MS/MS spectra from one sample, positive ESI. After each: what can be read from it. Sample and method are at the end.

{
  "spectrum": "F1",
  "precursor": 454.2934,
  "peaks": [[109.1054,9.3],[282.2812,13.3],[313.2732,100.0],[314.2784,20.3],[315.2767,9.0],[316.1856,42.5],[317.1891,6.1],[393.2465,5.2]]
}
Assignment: The ion is C21H45NO7P+. A better scan would help confirm this. tR 6.4 min.

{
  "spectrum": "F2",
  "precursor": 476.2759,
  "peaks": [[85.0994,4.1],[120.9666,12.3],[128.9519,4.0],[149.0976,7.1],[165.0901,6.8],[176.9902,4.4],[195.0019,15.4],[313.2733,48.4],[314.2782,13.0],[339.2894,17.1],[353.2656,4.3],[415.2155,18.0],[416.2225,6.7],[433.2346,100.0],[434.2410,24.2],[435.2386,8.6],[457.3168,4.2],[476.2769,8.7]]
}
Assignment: The ion is C21H44NNaO7P+. A better scan would help confirm this. tR 6.4 min.

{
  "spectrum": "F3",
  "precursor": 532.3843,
  "peaks": [[89.0611,40.8],[121.0659,54.6,"C8H9O+"],[122.0697,5.2],[133.0868,81.1],[134.0903,6.3],[147.0812,26.4,"C10H11O+"],[149.0971,7.8,"C10H13O+"],[163.1120,5.6,"C11H15O+"],[165.0920,58.7,"C10H13O2+"],[166.0944,6.9],[177.1127,29.9],[191.1073,4.5,"C12H15O2+"],[209.1177,22.3,"C12H17O3+"],[221.1398,5.1],[233.1909,94.8,"C16H25O+ from *CCOc1ccc(C(C)(C)CC(C)(C)C)cc1"],[234.1937,18.5],[253.1441,3.5],[259.2064,5.5,"C18H27O+"],[277.2171,100.0,"C18H29O2+ from *CCOCCOc1ccc(C(C)(C)CC(C)(C)C)cc1"],[278.2207,20.2],[315.1799,6.3],[321.2428,10.9],[359.2061,4.8],[403.2325,34.4],[404.2353,10.3],[515.3573,25.6],[516.3594,10.1],[532.3831,6.1,"C28H54NO8+ (precursor)"]]
}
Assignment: Likely CC(C)(C)CC(C)(C)c1ccc(OCCOCCOCCOCCOCCOCCOCCO)cc1 (C28H50O8, [M+NH4]+). Class: Benzene and substituted derivatives. Confidence 0.76. tR 6.7 min.
Chance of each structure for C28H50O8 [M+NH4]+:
- CC(C)(C)CC(C)(C)c1ccc(OCCOCCOCCOCCOCCOCCOCCO)cc1 (76%)
- none of these (24%)

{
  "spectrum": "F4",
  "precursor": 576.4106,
  "peaks": [[89.0610,41.8,"C4H9O2+"],[121.0657,32.6,"C8H9O+"],[131.0713,4.1,"C6H11O3+"],[133.0870,81.7,"C6H13O3+"],[134.0904,6.6],[147.0812,22.4,"C10H11O+"],[149.0972,8.4,"C10H13O+"],[163.1142,4.7],[165.0920,43.0,"C10H13O2+"],[166.0953,5.1],[167.1075,4.4,"C10H15O2+"],[177.1129,34.5,"C8H17O4+"],[191.1080,6.2,"C12H15O2+"],[209.1183,17.0,"C12H17O3+"],[221.1387,6.8],[233.1905,88.6,"C16H25O+"],[234.1940,16.1],[253.1440,4.3,"C14H21O4+"],[259.2058,5.6],[277.2166,100.0],[278.2198,22.8],[321.2428,12.7],[359.2072,4.9,"C18H31O7+"],[447.2578,23.3],[448.2624,5.3],[559.3836,31.2],[560.3863,9.4],[576.4095,12.3,"C30H58NO9+ (precursor)"]]
}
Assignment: The ion is C30H58NO9+. Class: Benzene and substituted derivatives. Confidence 1.00. tR 6.7 min.

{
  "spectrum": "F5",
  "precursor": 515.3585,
  "peaks": [[89.0617,40.1],[91.0559,4.1],[93.0693,3.5],[119.0873,4.8,"C9H11+"],[121.0654,71.1,"C8H9O+"],[122.0695,7.9],[133.0867,55.5],[134.0912,4.4],[135.0819,8.6,"C9H11O+"],[147.0813,28.0,"C10H11O+"],[148.0855,4.9],[149.0975,8.5,"C10H13O+"],[149.1333,3.5],[150.0686,4.6],[159.1169,5.2],[163.0695,4.7],[163.1142,14.8],[165.0928,51.2,"C10H13O2+"],[177.1135,17.0],[178.1248,3.5],[209.1147,13.5],[233.1911,100.0,"C16H25O+"],[234.1972,13.4],[277.1552,4.5],[277.2164,75.6],[278.2224,19.3],[359.2141,4.3],[403.2314,12.7]]
}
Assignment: Tentatively CC(C)(C)CC(C)(C)c1ccc(OCCOCCOCCOCCOCCOCCOCCO)cc1 (C28H50O8, [M+H]+). Class: Benzene and substituted derivatives. Confidence 0.64. tR 6.7 min.
Chance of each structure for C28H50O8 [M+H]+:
- CC(C)(C)CC(C)(C)c1ccc(OCCOCCOCCOCCOCCOCCOCCO)cc1 (64%)
- CCCCCCCCc1ccc(OCCOCCOCCOCCOCCOCCOCCO)cc1 (3%)
- none of these (33%)

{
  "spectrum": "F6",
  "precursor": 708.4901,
  "peaks": [[89.0601,36.6,"C4H9O2+"],[131.0706,12.3,"C6H11O3+"],[133.0865,92.3,"C6H13O3+"],[134.0872,13.7],[147.0850,14.9],[159.0982,11.1],[175.1002,12.3,"C11H13NO+•"],[177.1132,28.4,"C8H17O4+"],[233.1901,24.1],[277.2184,100.0,"C18H29O2+"],[278.2204,12.3],[625.3913,15.6],[691.4547,13.7],[708.4898,53.4,"C36H70NO12+ (precursor)"]]
}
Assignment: Tentatively Octoxynol-11, CC(C)(C)CC(C)(C)c1ccc(OCCOCCOCCOCCOCCOCCOCCOCCOCCOCCOCCO)cc1 (C36H66O12, [M+NH4]+). Confidence 0.52. tR 6.8 min.
Chance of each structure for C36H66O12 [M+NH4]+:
- Octoxynol-11, CC(C)(C)CC(C)(C)c1ccc(OCCOCCOCCOCCOCCOCCOCCOCCOCCOCCOCCO)cc1 (52%)
- CCCCCCCCc1ccc(OCCOCCOCCOCCOCCOCCOCCOCCOCCOCCOCCO)cc1 (8%)
- none of these (40%)

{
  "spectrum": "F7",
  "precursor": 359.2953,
  "peaks": [[81.0714,36.1,"C6H9+"],[93.0712,25.4,"C7H9+"],[95.0866,53.8,"C7H11+"],[107.0870,59.2,"C8H11+"],[109.1028,64.8,"C8H13+"],[121.1024,71.3,"C9H13+"],[123.1173,28.7,"C9H15+"],[133.1019,35.7,"C10H13+"],[135.1176,100.0,"C10H15+"],[147.1171,31.9,"C11H15+"],[149.0972,15.9,"C10H13O+"],[149.1335,85.8,"C11H17+"],[159.1177,25.0,"C12H15+"],[161.1340,26.7,"C12H17+"],[163.1507,49.3],[175.1494,18.7,"C13H19+"],[177.1296,25.0],[177.1638,16.5],[181.1213,15.7],[187.1466,14.9],[189.1637,18.9],[195.1377,26.6],[203.1805,17.0,"C15H23+"],[217.1953,14.7],[231.2111,16.5],[249.1877,24.2,"C16H25O2+"],[263.2006,15.1],[359.2957,29.2,"C24H39O2+ (precursor)"]]
}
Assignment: Tentatively Lithocholic acid, CC(CCC(=O)O)C1CCC2C3CCC4CC(O)CCC4(C)C3CCC12C (C24H40O3, [M+H-H2O]+). Class: Steroids and steroid derivatives. Confidence 0.60. tR 6.9 min.
Chance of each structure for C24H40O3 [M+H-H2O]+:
- Lithocholic acid, CC(CCC(=O)O)C1CCC2C3CCC4CC(O)CCC4(C)C3CCC12C (60%)
- CC(CCC(=O)O)C1CCC2C3CCC4CCCC(O)C4(C)C3CCC12C (4%)
- 7alpha-Hydroxy-5beta-cholan-24-oic Acid, CC(CCC(=O)O)C1CCC2C3C(O)CC4CCCCC4(C)C3CCC12C (3%)
- none of these (33%)

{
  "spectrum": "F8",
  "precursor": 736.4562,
  "peaks": [[162.0225,16.2,"C5H8NO3S+"],[165.0919,41.7,"C10H13O2+"],[166.0952,5.5],[179.0498,50.8],[233.0608,20.2],[245.0646,3.6],[290.0759,3.6],[308.0579,3.4],[308.0922,100.0,"C10H18N3O6S+"],[309.0928,11.5],[310.0876,4.5],[429.3720,5.6,"C24H49N2O4+"],[734.4496,11.0],[734.9542,4.4]]
}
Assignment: Ion C39H66N3O8S+, likely [M+H]+ of C39H65N3O8S; structure open. Confidence 0.89. tR 8.0 min.

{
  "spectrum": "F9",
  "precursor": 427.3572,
  "peaks": [[83.0874,4.3],[95.0875,4.2],[137.0972,5.5,"C9H13O+"],[139.0748,4.6],[149.0968,12.7,"C10H13O+"],[163.0749,3.5],[163.1145,5.6],[165.0923,100.0,"C10H13O2+"],[166.0950,12.1],[175.1126,3.7],[177.0904,13.2],[179.1109,3.2],[189.0916,3.8],[191.1071,17.3,"C12H15O2+"],[201.1288,4.8,"C14H17O+"],[203.1095,6.8],[203.1426,4.2],[205.1224,12.7],[219.1421,5.5],[231.1333,4.3],[233.1522,3.5],[427.3601,5.6,"C29H47O2+ (precursor)"]]
}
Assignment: Ion C29H47O2+, likely [M+H]+ of C29H46O2; structure open. Class: Prenol lipids. A better scan would help confirm this. Confidence 0.70. tR 8.1 min.
Chance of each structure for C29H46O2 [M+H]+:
- CC(C)=CCCC(C)=CCCC(C)CCCC1(C)CCc2c(C)c(O)c(C)c(C)c2O1 (30%)
- CC(C)=CCCC(C)=CCCC(C)=CCCC(C)CCc1c(C)c(O)c(C)c(C)c1O (5%)
- none of these (65%)

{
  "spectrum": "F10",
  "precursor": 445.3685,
  "peaks": [[109.1042,3.4],[149.0979,14.7,"C10H13O+"],[159.1172,3.6],[163.1115,7.0],[165.0919,100.0,"C10H13O2+"],[166.0939,9.7],[175.1142,9.6],[177.0901,10.4],[179.1095,3.6],[189.1307,3.9],[191.1086,8.3,"C12H15O2+"],[203.1072,6.4,"C13H15O2+"],[205.1230,19.6,"C13H17O2+"],[206.1290,3.8],[217.1233,3.2],[219.1361,4.6],[231.1403,3.2],[233.1579,4.1],[399.3282,3.5],[409.3521,3.8],[427.3560,9.8],[443.3383,3.3]]
}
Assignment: The ion is C29H49O3+. Class: Prenol lipids. A better scan would help confirm this. Confidence 0.98. tR 8.1 min.
Chance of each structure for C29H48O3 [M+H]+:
- Cc1c(C)c2c(c(C)c1O)CC(=O)C(C)(CCCC(C)CCCC(C)CCCC(C)C)O2 (8%)
- Cc1c(C)c2c(c(C)c1O)CCC(C)(CCCC(C)CCCC(C)CCCC1(C)CO1)O2 (in silico) (6%)
- Cc1c(C)c2c(c(C)c1O)CCC(C)(CCCC(C)CCCC(C)CCC1OC1(C)C)O2 (in silico) (3%)
- none of these (83%)

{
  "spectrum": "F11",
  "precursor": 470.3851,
  "peaks": [[90.0561,100.0,"C3H8NO2+"],[121.1033,21.1],[163.1476,14.9],[165.0917,67.3,"C10H13O2+"],[201.1883,11.8],[270.2031,52.0]]
}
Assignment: Ion C27H52NO5+, likely [M+H]+ of C27H51NO5; structure open. Class: Carboxylic acids and derivatives. Another ion of the same compound would help confirm this. Confidence 0.73. tR 8.5 min.

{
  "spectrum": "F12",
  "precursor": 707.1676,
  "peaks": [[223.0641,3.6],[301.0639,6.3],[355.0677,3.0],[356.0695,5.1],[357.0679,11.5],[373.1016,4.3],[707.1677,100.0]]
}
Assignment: Likely siloxane background ion. A better scan would help confirm this. Confidence 0.93. tR 9.3 min.

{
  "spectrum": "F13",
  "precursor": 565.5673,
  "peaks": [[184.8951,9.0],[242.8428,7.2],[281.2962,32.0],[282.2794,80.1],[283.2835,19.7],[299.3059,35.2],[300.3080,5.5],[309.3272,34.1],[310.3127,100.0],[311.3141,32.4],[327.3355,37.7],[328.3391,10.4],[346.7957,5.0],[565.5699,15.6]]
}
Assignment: Tentative composition C36H73N2O2+. The call may need more than this one scan. tR 9.3 min.

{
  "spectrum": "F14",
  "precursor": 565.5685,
  "peaks": [[184.8889,7.2],[281.2957,20.0],[282.2802,91.5,"C18H36NO+"],[283.2832,21.4],[284.2840,4.2],[299.3044,23.3],[300.3093,8.3],[309.3275,15.8,"C20H41N2+"],[310.3112,100.0,"C20H40NO+"],[311.3170,26.3],[327.3373,24.7],[328.3389,7.3],[565.5687,10.2,"C36H73N2O2+ (precursor)"]]
}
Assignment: Tentative composition C36H73N2O2+. The call may need more than this one scan. Confidence 0.83. tR 9.4 min.
Chance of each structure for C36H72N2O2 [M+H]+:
- N-[2-(hexadecanoylamino)ethyl]octadecanamide, CCCCCCCCCCCCCCCCCC(=O)NCCNC(=O)CCCCCCCCCCCCCCC (11%)
- CCCCCCCCCCCCCCCC(=O)NCCN(CC)C(=O)CCCCCCCCCCCCCCC (in silico) (5%)
- none of these (84%)

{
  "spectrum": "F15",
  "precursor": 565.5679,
  "peaks": [[281.2962,17.0,"C18H37N2+"],[282.2803,100.0,"C18H36NO+"],[283.2827,20.1],[299.3067,25.8,"C18H39N2O+"],[300.3105,4.3],[309.3267,16.3],[310.3119,93.4,"C20H40NO+"],[311.3145,19.3],[327.3383,19.8,"C20H43N2O+"],[328.3433,3.6],[565.5651,5.0,"C36H73N2O2+ (precursor)"]]
}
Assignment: Likely N-[2-(hexadecanoylamino)ethyl]octadecanamide, CCCCCCCCCCCCCCCCCC(=O)NCCNC(=O)CCCCCCCCCCCCCCC or a close isomer (C36H72N2O2, [M+H]+). Class: Fatty Acyls. Confidence 0.73. tR 9.4 min.
Chance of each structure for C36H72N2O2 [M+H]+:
- N-[2-(hexadecanoylamino)ethyl]octadecanamide, CCCCCCCCCCCCCCCCCC(=O)NCCNC(=O)CCCCCCCCCCCCCCC (73%)
- none of these (27%)

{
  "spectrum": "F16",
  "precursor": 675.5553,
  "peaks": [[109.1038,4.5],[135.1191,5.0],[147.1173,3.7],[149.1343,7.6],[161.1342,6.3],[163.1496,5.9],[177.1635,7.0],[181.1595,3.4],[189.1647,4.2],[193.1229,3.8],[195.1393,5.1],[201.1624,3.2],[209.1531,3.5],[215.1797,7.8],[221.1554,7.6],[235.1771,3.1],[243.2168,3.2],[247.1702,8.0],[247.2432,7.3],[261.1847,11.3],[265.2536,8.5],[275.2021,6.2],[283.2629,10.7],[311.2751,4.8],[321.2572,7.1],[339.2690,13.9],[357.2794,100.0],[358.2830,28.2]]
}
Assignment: Tentative composition C42H75O6+. A better scan would help confirm this. tR 9.6 min.

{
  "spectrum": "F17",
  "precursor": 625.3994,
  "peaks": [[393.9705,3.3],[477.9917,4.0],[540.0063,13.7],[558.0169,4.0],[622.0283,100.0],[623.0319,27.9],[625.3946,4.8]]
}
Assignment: Tentative composition C34H57O10+. The call may need more than this one scan. Some main peaks are unassigned, so the spectrum may be mixed. tR 9.7 min.

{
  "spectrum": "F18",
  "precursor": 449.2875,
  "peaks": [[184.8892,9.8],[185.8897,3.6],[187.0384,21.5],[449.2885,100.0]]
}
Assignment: Ion C24H42NaO6+, likely [M+Na]+ of C24H42O6; structure open. Another ion of the same compound would help confirm this. Confidence 0.70. tR 9.7 min.

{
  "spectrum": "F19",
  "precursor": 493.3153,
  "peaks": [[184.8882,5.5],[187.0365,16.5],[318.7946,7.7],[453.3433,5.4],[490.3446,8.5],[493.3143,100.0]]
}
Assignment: Tentative composition C26H46NaO7+. Another ion of the same compound would help confirm this. tR 9.7 min.

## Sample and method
Organism: Homo sapiens
Mass spectrometer: maXis
Preparation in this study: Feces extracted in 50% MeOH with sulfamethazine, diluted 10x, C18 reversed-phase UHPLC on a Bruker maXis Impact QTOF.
Treatment: with buffer
Clinical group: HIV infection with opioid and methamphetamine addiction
Extract: 50% methanol
Method: C18 RP-UHPLC, Bruker maXis Impact
Material: feces
Title: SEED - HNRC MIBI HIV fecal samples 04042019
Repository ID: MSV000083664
